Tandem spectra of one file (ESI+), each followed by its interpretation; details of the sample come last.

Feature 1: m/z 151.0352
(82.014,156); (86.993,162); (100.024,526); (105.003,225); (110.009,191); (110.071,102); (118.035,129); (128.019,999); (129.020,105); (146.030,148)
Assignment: Likely magnesium adduct ion: MgC5H7N2O2+. Estimated probability 0.79. Retention time: 13 s.

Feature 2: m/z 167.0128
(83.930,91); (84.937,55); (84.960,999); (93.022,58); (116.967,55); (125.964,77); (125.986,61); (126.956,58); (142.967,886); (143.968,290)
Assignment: Reads as inorganic or metal-containing ion. Estimated probability 0.80. Retention time: 11 s.

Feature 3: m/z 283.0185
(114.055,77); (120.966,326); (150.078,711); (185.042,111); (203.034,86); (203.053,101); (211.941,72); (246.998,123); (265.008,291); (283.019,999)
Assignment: Ion C6H13NaO9P+, likely [M+Na]+ of C6H13O9P; structure open. Retention time: 19 s.

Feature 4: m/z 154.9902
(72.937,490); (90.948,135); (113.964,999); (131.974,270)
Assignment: Reads as inorganic or metal-containing ion. Estimated probability 0.80. Retention time: 8 s.

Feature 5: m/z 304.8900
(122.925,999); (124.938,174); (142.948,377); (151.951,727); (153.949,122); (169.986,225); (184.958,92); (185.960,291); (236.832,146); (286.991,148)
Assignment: Reads as inorganic or metal-containing ion. Estimated probability 0.80. Retention time: 14 s.

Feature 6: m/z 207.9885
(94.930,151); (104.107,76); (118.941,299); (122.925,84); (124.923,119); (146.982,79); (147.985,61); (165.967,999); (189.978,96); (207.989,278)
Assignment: Reads as inorganic or metal-containing ion. Estimated probability 0.80. Retention time: 15 s.

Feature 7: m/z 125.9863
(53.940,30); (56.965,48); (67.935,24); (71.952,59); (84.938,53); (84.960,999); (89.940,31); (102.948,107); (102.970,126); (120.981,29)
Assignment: Reads as inorganic or metal-containing ion. Estimated probability 0.80. Retention time: 3 s.

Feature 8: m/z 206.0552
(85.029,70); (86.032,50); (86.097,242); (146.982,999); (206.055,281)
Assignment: [M+Na]+ of C5H14NO4P, probably Phosphocholine, C[N+](C)(C)CCOP(=O)([O-])O. Class: Organic phosphoric acids and derivatives. Estimated probability 0.90. Retention time: 16 s.
Peaks: m/z 86.097 C5H12N+ | m/z 146.982 C2H5NaO4P+ | m/z 206.055 C5H14NNaO4P+ (precursor)
Structure candidates for C5H14NO4P [M+Na]+, most likely first: Phosphocholine, C[N+](C)(C)CCOP(=O)([O-])O, p=0.90 | not listed, p=0.10

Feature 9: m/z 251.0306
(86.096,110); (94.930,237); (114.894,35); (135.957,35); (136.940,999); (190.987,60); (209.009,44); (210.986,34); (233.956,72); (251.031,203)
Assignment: Reads as inorganic or metal-containing ion. Estimated probability 0.65. Retention time: 15 s.

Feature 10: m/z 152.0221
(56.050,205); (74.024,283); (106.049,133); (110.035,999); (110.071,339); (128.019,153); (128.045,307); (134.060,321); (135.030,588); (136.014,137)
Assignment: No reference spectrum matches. No confident formula. Small ions: 74.024 C2H4NO2+. Retention time: 17 s.

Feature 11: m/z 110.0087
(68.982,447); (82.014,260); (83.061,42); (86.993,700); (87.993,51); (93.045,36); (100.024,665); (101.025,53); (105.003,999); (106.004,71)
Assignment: Likely magnesium adduct ion: MgC3H4NO2+. Estimated probability 0.96. Retention time: 13 s.

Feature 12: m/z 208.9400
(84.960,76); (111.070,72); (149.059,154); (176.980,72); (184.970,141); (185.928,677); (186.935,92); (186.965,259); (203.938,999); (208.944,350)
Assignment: Reads as inorganic or metal-containing ion. Estimated probability 0.80. Retention time: 5 s.

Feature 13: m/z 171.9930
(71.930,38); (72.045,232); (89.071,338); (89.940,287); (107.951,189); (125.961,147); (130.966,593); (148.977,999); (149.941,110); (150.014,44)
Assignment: Reads as inorganic or metal-containing ion. Estimated probability 0.80. Retention time: 4 s.

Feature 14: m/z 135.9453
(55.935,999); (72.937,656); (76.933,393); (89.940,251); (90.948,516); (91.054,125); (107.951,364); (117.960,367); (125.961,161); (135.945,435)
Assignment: Reads as inorganic or metal-containing ion. Estimated probability 0.80. Retention time: 5 s.

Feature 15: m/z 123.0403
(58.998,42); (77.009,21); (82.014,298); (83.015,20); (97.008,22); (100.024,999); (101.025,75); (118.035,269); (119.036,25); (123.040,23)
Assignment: Likely magnesium adduct ion: MgC4H7N2O+. Estimated probability 0.89. Retention time: 13 s.

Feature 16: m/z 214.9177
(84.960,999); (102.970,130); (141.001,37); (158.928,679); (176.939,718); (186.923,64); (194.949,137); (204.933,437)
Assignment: Reads as inorganic or metal-containing ion. Estimated probability 0.80. Retention time: 9 s.

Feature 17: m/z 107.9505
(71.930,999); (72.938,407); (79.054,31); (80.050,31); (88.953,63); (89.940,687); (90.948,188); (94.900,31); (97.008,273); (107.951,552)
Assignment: Reads as inorganic or metal-containing ion. Estimated probability 0.80. Retention time: 11 s.

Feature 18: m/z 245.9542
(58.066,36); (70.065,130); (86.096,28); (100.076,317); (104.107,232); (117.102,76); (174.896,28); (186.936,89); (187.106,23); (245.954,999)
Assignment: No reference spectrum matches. No confident formula. Retention time: 15 s.

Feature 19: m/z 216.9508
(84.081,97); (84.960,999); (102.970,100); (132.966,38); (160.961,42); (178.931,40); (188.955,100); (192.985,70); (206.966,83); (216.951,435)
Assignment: Reads as inorganic or metal-containing ion. Estimated probability 0.80. Retention time: 13 s.

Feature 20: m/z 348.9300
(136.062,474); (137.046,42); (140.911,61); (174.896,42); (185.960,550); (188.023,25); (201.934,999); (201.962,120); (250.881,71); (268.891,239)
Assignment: Reads as inorganic or metal-containing ion. Estimated probability 0.80. Retention time: 18 s.

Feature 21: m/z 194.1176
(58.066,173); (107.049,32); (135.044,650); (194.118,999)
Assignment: Tentatively (4-carboxyphenyl)methyl-trimethylazanium, C[N+](C)(C)Cc1ccc(C(=O)O)cc1 (C11H16NO2, [M]+). Estimated probability 0.58. Retention time: 3 s.
Peaks: m/z 58.066 C3H8N+ | m/z 107.049 C7H7O+ | m/z 135.044 C8H7O2+ | m/z 194.118 C11H16NO2+ (precursor)
Structure candidates for C11H16NO2 [M]+, most likely first: (4-carboxyphenyl)methyl-trimethylazanium, C[N+](C)(C)Cc1ccc(C(=O)O)cc1, p=0.58 | (3-carboxyphenyl)methyl-trimethylazanium, C[N+](C)(C)Cc1cccc(C(=O)O)c1, p=0.06 | not listed, p=0.36

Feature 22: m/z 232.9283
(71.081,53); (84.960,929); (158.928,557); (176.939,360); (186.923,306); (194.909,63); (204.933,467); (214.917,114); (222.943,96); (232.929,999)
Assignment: Reads as inorganic or metal-containing ion. Estimated probability 0.80. Retention time: 8 s.

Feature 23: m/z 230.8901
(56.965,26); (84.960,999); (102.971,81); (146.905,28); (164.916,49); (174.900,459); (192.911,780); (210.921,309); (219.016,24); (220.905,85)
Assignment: Reads as inorganic or metal-containing ion. Estimated probability 0.80. Retention time: 7 s.

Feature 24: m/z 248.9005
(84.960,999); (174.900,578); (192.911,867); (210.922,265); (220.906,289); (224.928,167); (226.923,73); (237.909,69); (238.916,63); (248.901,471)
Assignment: Reads as inorganic or metal-containing ion. Estimated probability 0.80. Retention time: 4 s.

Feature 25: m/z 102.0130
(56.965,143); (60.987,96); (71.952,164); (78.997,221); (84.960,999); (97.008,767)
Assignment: Reads as inorganic or metal-containing ion. Estimated probability 0.80. Retention time: 10 s.

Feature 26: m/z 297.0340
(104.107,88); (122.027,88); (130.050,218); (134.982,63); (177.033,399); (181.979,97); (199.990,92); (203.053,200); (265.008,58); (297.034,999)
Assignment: Best ion formula, uncertain: C7H15NaO9P+. This ion alone may not settle the call. Retention time: 18 s.

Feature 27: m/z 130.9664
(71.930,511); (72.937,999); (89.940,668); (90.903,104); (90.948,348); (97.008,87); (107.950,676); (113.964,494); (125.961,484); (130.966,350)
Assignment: Reads as inorganic or metal-containing ion. Estimated probability 0.80. Retention time: 3 s.

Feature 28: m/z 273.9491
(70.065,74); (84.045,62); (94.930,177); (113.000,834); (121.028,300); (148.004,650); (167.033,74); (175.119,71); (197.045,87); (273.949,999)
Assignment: Reads as inorganic or metal-containing ion. This scan alone may not settle the call. Estimated probability 0.78. Retention time: 16 s.

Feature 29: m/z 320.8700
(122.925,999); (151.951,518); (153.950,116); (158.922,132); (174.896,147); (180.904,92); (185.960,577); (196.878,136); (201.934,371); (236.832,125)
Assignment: Reads as inorganic or metal-containing ion. Estimated probability 0.80. Retention time: 14 s.

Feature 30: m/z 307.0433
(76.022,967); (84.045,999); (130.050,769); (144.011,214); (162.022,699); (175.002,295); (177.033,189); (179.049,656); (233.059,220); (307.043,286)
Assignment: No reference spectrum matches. No confident formula. Precursor loses C5H8O4 to 175.002. Small ions: 130.050 C5H8NO3+, 84.045 C4H6NO+. Retention time: 17 s.

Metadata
Source: Mus musculus
Mass spectrometer: Q Exactive
Preparation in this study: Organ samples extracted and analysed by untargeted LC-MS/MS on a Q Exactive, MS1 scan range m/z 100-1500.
Material: brain
Sex: female
Data set: ABX 3D Mouse Plates 22-28
